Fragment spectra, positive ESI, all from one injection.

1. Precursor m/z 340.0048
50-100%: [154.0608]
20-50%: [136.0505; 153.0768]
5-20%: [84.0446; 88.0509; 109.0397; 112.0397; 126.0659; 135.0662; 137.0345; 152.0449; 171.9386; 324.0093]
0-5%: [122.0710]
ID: Low-mass fragments fit 126.0659 C5H8N3O+, 112.0397 C5H6NO2+, 109.0397 C5H5N2O+, 84.0446 C4H6NO+. Often a marker: 84.0446 (glutamate or glutamine fragment); isomers are possible. Formula candidates: C11H11BrN5O3+ (score 0.13, explains 100%). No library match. RT 178 s.

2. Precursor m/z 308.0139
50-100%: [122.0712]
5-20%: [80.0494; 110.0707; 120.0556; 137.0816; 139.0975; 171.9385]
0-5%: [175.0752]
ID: Likely formula C11H10BrN5O ([M+H]+, ion C11H11BrN5O+). Confidence 0.72. RT 241 s.
Fragment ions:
- m/z 80.0494 C5H6N+
- m/z 110.0707 C5H8N3+
- m/z 120.0556 C6H6N3+
- m/z 122.0712 C6H8N3+
- m/z 137.0816 C6H9N4+

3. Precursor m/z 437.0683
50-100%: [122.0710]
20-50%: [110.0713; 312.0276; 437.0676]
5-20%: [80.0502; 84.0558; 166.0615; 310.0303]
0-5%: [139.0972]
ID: Low-mass fragments fit 122.0710 C6H8N3+, 80.0502 C5H6N+. Formula: undetermined. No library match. RT 205 s.

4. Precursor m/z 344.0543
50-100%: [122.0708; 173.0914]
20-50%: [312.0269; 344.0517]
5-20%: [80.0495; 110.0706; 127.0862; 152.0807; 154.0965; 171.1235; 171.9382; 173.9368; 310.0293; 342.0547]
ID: Precursor loses CH4O to 312.0269. Low-mass fragments fit 122.0708 C6H8N3+, 110.0706 C5H8N3+, 80.0495 C5H6N+. Formula: undetermined. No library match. RT 270 s.

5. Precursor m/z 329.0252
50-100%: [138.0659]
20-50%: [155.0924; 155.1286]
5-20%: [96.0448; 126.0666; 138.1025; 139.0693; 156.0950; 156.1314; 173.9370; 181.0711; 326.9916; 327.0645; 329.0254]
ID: Low-mass fragments fit 96.0448 C5H6NO+. Formula: undetermined. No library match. RT 274 s.

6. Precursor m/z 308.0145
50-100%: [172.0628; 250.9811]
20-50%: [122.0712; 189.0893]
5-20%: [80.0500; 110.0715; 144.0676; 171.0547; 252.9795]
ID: Likely formula C11H10BrN5O ([M+H]+, ion C11H11BrN5O+). Confidence 0.84. RT 180 s.
Fragment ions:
- m/z 80.0500 C5H6N+
- m/z 110.0715 C5H8N3+
- m/z 122.0712 C6H8N3+
- m/z 171.0547 C10H7N2O+
- m/z 172.0628 C8H6N5+
- m/z 189.0893 C10H11N3O+•
- m/z 250.9811 C10H8BrN2O+ (CH3N3 lost)

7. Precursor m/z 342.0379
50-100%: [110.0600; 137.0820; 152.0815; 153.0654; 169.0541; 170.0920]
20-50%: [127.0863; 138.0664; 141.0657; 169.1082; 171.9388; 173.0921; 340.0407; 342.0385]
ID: Low-mass fragments fit 152.0815 C7H10N3O+, 141.0657 C6H9N2O2+. Formula: undetermined. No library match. RT 310 s.

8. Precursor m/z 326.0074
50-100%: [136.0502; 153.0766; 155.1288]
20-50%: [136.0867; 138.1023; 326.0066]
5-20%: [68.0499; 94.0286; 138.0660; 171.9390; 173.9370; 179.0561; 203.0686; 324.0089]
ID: Low-mass fragments fit 68.0499 C4H6N+. Formula: undetermined. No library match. RT 289 s.

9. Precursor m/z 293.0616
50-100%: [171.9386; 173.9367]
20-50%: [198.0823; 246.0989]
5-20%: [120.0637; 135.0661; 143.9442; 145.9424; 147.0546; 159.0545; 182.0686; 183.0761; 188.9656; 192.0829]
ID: Formula: undetermined. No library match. RT 306 s.

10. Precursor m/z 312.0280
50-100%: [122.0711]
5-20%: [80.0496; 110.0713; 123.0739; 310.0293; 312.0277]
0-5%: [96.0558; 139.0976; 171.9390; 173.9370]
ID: Low-mass fragments fit 122.0711 C6H8N3+, 80.0496 C5H6N+. Formula: undetermined. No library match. RT 299 s.

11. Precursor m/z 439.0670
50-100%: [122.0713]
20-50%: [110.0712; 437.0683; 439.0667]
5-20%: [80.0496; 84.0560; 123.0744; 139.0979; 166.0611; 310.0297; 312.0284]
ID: Low-mass fragments fit 110.0712 C5H8N3+, 80.0496 C5H6N+. Often a marker: 110.0712 (histidine immonium); isomers are possible. Formula: undetermined. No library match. RT 202 s.

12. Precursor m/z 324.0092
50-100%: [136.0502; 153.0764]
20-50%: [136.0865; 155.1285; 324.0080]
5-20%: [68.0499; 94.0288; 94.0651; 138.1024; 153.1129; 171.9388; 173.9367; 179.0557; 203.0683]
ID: Likely formula C11H10BrN5O2 ([M+H]+, ion C11H11BrN5O2+). Confidence 0.89. RT 291 s.
Fragment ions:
- m/z 68.0499 C4H6N+
- m/z 94.0288 C5H4NO+
- m/z 94.0651 C6H8N+
- m/z 136.0502 C6H6N3O+
- m/z 136.0865 C7H10N3+
- m/z 153.0764 C6H9N4O+
- m/z 171.9388 C5H3BrNO+
- m/z 179.0557 C7H7N4O2+
- m/z 203.0683 C10H9N3O2+•
- m/z 324.0080 C11H11BrN5O2+ precursor

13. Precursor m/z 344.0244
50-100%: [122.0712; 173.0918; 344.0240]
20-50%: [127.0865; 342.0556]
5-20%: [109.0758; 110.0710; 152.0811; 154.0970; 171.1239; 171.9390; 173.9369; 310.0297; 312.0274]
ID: Low-mass fragments fit 122.0712 C6H8N3+, 110.0710 C5H8N3+, 109.0758 C6H9N2+. Formula candidates: C9H12N3NaO8P+ (score 0.31, explains 68%). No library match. RT 287 s.

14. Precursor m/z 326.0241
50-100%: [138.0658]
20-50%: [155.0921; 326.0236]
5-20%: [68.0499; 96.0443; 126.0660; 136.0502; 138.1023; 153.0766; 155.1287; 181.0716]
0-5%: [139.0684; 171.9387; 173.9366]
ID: Likely formula C11H12BrN5O2 ([M+H]+, ion C11H13BrN5O2+). This scan alone may not settle the call. Confidence 0.74. RT 277 s.
Fragment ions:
- m/z 68.0499 C4H6N+
- m/z 96.0443 C5H6NO+
- m/z 126.0660 C5H8N3O+
- m/z 136.0502 C6H6N3O+
- m/z 138.0658 C6H8N3O+
- m/z 138.1023 C7H12N3+
- m/z 153.0766 C6H9N4O+
- m/z 155.0921 C6H11N4O+
- m/z 171.9387 C5H3BrNO+
- m/z 181.0716 C7H9N4O2+
- m/z 326.0236 C11H13BrN5O2+ precursor
Possible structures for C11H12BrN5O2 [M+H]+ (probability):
- Nc1nc(O)c(C2CCNC(=O)c3[nH]c(Br)cc32)[nH]1 20%
- N=C1NC(=O)C(=CCCNC(=O)c2cc(Br)c[nH]2)N1 15%
- none of these 65%

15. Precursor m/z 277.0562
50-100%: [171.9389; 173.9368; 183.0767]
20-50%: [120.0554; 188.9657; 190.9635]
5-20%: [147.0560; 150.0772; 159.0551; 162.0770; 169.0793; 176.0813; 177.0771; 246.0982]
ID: Low-mass fragments fit 120.0554 C6H6N3+. Formula: undetermined. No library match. RT 308 s.

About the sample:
Organism or sample type: Axinella (sponge)
Setting: Solomon Islands
Method: C18 reversed phase, positive ESI, Bruker ImpactII Qq-TOF
Material: frozen sponge tissue
Extract: dichloromethane-methanol (1:1)
Data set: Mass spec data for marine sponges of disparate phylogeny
